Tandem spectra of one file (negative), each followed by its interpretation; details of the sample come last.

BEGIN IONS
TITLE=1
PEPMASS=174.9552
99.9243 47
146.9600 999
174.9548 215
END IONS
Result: Reads as inorganic or metal-containing ion. This scan alone may not settle the call. Estimated probability 0.78. tR 706 s. CE 21.5.

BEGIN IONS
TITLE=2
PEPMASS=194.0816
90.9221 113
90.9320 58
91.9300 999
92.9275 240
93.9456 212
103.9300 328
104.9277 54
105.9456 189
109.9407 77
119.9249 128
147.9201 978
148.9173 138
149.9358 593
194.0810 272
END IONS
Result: Reads as inorganic or metal-containing ion. Estimated probability 0.80. The spectrum may be mixed. tR 707 s. CE 21.5.

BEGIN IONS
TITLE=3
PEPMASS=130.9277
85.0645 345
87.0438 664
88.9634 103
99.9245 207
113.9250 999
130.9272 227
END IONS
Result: Reads as inorganic or metal-containing ion. Estimated probability 0.80. The spectrum may be mixed. tR 708 s. CE 21.5.

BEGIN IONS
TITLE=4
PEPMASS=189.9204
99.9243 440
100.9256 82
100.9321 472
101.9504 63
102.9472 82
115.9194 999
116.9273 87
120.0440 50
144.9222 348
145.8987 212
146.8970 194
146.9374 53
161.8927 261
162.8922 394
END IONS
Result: Reads as inorganic or metal-containing ion. Estimated probability 0.80. tR 706 s. CE 21.5.

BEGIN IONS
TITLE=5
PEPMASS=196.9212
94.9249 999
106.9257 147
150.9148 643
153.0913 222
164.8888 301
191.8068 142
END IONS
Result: Reads as inorganic or metal-containing ion. Estimated probability 0.80. tR 707 s. CE 21.5.

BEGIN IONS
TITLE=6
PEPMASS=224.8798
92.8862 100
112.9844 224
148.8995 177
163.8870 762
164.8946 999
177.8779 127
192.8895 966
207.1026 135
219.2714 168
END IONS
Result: Reads as inorganic or metal-containing ion. Estimated probability 0.80. tR 708 s. CE 21.5.

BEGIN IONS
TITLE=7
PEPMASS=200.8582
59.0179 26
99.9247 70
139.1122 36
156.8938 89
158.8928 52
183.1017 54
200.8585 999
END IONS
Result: Reads as inorganic or metal-containing ion. Estimated probability 0.80. The spectrum may be mixed. tR 707 s. CE 21.5.

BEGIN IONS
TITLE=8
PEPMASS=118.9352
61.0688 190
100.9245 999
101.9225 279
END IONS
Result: Reads as inorganic or metal-containing ion. Estimated probability 0.80. The spectrum may be mixed. tR 707 s. CE 21.5.

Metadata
Organism: Solanum lycopersicum
MS platform: Thermo Q Exactive Plus Orbitrap
Treatment: hypoxia (48 h waterlogging)
Extract: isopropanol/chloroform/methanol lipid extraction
Material: roots
Strain: Moneymaker
Method: C30 reversed phase, negative mode
Sample: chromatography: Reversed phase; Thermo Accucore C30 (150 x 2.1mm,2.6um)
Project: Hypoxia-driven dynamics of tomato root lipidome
